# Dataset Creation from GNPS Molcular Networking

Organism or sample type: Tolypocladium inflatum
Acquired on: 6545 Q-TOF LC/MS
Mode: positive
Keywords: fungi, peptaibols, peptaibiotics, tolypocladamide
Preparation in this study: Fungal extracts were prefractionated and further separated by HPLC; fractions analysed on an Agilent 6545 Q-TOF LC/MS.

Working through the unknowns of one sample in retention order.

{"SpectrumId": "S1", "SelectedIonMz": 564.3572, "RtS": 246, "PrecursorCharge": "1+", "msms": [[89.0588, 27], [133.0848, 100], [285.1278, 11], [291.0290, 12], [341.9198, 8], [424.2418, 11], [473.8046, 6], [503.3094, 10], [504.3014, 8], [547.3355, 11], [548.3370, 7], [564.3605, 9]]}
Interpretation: [M+NH4]+ of C24H50O13; a weak lead is dodecaethylene glycol, OCCOCCOCCOCCOCCOCCOCCOCCOCCOCCOCCOCCO or something close to it. Likely class: Organooxygen compounds.
Peaks:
  m/z 89.0588 C4H9O2+
  m/z 133.0848 C6H13O3+
  m/z 504.3014 C21H46NO12+ (loss of C3H8O)
  m/z 564.3605 precursor
Chance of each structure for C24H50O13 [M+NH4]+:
  0.37 dodecaethylene glycol, OCCOCCOCCOCCOCCOCCOCCOCCOCCOCCOCCOCCO
  0.63 not listed

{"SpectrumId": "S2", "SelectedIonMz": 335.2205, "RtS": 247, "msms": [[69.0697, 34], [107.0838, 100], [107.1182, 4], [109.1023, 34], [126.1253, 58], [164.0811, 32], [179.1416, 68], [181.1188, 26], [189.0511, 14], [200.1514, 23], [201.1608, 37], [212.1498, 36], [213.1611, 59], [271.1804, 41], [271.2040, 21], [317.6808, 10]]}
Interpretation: Best ion formula, uncertain: C20H31O4+. This scan alone may not settle the call. Much of the strong signal is not assigned to this ion.

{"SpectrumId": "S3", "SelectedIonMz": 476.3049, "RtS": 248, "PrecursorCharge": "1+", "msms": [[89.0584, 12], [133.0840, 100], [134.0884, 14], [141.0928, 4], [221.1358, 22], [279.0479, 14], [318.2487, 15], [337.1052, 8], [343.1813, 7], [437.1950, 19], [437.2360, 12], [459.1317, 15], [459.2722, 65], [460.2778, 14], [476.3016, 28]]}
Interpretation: Best ion formula, uncertain: C20H46NO11+. Much of the strong signal is not assigned to this ion.

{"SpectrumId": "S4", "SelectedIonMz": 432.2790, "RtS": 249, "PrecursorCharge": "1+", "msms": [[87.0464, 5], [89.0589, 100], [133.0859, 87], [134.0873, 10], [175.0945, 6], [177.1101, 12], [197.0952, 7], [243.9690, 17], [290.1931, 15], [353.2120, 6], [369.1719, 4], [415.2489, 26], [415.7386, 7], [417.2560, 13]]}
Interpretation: Best ion formula, uncertain: C18H42NO10+. This scan alone may not settle the call.
Peaks:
  m/z 89.0589 C4H9O2+
  m/z 133.0859 C6H13O3+
  m/z 197.0952 C14H13O+

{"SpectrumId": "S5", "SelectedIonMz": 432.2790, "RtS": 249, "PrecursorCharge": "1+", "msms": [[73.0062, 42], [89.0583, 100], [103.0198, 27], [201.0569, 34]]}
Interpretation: Best ion formula, uncertain: C18H42NO10+. This scan alone may not settle the call.

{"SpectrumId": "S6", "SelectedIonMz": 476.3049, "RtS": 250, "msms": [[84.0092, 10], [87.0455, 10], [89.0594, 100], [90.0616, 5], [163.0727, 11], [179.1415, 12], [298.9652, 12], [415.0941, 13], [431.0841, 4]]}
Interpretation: [M+NH4]+ of C20H42O11, probably decaethylene glycol, OCCOCCOCCOCCOCCOCCOCCOCCOCCOCCO.
Peaks:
  m/z 89.0594 C4H9O2+ from *CCOCCO
Chance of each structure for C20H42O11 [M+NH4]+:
  0.83 decaethylene glycol, OCCOCCOCCOCCOCCOCCOCCOCCOCCOCCO
  0.17 not listed

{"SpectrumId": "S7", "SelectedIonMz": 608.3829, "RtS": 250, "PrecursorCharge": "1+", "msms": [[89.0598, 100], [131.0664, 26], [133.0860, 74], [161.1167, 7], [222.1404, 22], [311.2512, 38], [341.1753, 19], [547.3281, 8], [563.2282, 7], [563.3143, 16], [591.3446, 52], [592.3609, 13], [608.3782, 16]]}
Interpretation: [M+NH4]+ of C26H54O14, probably HO-PEG13-OH, OCCOCCOCCOCCOCCOCCOCCOCCOCCOCCOCCOCCOCCO.
Peaks:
  m/z 89.0598 C4H9O2+ from *CCOCCO
  m/z 133.0860 C6H13O3+ from *CCOCCOCCO
  m/z 161.1167 C8H17O3+
  m/z 222.1404 C17H18+•
  m/z 608.3782 precursor
Chance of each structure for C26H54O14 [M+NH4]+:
  0.87 HO-PEG13-OH, OCCOCCOCCOCCOCCOCCOCCOCCOCCOCCOCCOCCOCCO
  0.13 not listed

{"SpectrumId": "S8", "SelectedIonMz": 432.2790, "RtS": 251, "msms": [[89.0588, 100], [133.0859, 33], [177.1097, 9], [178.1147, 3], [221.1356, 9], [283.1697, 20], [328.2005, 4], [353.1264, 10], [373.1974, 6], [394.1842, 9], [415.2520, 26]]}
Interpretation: Best ion formula, uncertain: C18H42NO10+. This scan alone may not settle the call.
Peaks:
  m/z 89.0588 C4H9O2+
  m/z 133.0859 C6H13O3+
  m/z 415.2520 C18H39O10+ (loss of NH3)

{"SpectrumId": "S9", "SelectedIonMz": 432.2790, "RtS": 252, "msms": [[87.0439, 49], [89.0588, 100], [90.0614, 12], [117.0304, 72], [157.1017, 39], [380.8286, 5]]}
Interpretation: Best ion formula, uncertain: C18H42NO10+. This scan alone may not settle the call.
Peaks:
  m/z 87.0439 C4H7O2+
  m/z 89.0588 C4H9O2+
  m/z 157.1017 C12H13+

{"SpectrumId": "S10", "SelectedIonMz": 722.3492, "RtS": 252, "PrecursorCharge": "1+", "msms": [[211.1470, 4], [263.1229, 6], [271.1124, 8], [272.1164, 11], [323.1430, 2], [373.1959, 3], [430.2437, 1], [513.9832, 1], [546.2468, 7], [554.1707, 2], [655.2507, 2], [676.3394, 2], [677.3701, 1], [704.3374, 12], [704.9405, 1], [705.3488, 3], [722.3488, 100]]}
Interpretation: Neutral losses: H2O to 704.3374. Tentative formulas, best first: C35H52N3O13+ (85% of fragment height). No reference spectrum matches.

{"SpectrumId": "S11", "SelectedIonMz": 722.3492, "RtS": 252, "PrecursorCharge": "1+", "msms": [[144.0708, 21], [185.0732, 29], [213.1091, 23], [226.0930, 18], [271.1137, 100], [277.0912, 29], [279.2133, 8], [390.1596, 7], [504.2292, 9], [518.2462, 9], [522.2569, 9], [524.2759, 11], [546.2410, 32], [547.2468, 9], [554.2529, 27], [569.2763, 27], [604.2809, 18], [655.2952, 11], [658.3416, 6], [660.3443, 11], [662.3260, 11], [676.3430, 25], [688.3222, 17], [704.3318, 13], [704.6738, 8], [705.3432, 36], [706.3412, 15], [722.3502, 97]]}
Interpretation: Neutral losses: CH2O2 to 676.3430, C2H4O2 to 662.3260. No formula scored well. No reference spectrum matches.

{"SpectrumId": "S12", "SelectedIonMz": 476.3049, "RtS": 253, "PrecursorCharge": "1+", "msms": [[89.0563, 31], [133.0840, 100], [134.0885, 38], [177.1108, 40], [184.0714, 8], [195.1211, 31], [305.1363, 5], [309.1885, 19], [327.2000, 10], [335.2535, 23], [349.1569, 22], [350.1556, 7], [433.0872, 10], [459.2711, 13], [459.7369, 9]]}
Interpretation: Best ion formula, uncertain: C20H46NO11+. Much of the strong signal is not assigned to this ion.

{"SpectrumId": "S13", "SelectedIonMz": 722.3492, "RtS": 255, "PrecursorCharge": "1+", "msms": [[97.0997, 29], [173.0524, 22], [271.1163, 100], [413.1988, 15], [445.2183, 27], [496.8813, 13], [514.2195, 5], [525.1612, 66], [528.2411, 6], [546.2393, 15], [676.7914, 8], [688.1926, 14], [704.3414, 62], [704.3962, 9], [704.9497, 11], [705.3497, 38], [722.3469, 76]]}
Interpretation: Neutral losses: H2O to 704.3414. Tentative formulas, best first: C35H52N3O13+ (65% of fragment height). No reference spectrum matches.

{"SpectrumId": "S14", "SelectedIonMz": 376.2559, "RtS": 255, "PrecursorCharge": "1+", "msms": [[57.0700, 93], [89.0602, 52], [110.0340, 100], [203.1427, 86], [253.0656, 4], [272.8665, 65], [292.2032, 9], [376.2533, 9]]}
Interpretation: Low-mass fragments fit 110.0340 C4H4N3O+, 89.0602 C4H9O2+, 57.0700 C4H9+. Tentative formulas, best first: C16H34N5O5+ (79% of fragment height). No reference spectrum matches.

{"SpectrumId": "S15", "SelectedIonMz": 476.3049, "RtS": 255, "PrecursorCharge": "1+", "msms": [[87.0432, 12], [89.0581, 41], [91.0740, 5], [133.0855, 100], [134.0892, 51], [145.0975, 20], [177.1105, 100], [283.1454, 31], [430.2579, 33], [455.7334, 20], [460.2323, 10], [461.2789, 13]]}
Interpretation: [M+NH4]+ of C20H42O11, probably decaethylene glycol, OCCOCCOCCOCCOCCOCCOCCOCCOCCOCCO.

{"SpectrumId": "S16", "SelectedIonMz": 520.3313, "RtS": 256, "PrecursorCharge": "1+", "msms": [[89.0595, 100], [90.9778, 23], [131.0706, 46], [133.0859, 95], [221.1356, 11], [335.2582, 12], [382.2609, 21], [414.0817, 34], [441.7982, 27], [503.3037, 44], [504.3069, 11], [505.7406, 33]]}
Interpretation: [M+NH4]+ of C22H46O12, probably undecaethylene glycol, OCCOCCOCCOCCOCCOCCOCCOCCOCCOCCOCCO.
Peaks:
  m/z 89.0595 C4H9O2+ from *CCOCCO
  m/z 131.0706 C6H11O3+
  m/z 133.0859 C6H13O3+ from *CCOCCOCCO
  m/z 503.3037 C22H47O12+ (loss of NH3)
Chance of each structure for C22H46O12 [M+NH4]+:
  0.87 undecaethylene glycol, OCCOCCOCCOCCOCCOCCOCCOCCOCCOCCOCCO
  0.13 not listed

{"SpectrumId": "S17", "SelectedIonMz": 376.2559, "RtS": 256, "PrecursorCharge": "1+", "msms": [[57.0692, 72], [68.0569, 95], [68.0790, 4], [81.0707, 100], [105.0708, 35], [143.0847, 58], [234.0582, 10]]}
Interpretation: Low-mass fragments fit 143.0847 C11H11+, 105.0708 C8H9+, 81.0707 C6H9+, 57.0692 C4H9+. No formula scored well. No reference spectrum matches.

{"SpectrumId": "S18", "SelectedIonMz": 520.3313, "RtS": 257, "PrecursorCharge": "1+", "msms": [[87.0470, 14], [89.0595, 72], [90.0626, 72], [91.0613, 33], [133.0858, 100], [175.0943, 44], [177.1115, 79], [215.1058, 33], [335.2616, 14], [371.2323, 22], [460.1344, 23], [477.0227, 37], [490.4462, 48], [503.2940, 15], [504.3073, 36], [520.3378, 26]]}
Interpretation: [M+NH4]+ of C22H46O12, probably undecaethylene glycol, OCCOCCOCCOCCOCCOCCOCCOCCOCCOCCOCCO.

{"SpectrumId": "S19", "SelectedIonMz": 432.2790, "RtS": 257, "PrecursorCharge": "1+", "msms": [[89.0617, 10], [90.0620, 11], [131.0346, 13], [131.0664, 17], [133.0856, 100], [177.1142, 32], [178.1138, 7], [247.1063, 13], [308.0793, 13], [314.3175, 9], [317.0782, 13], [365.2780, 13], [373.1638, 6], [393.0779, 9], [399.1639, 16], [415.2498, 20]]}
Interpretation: Best ion formula, uncertain: C18H42NO10+. This scan alone may not settle the call.
Peaks:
  m/z 131.0346 C5H7O4+
  m/z 133.0856 C6H13O3+
  m/z 177.1142 C11H15NO+•
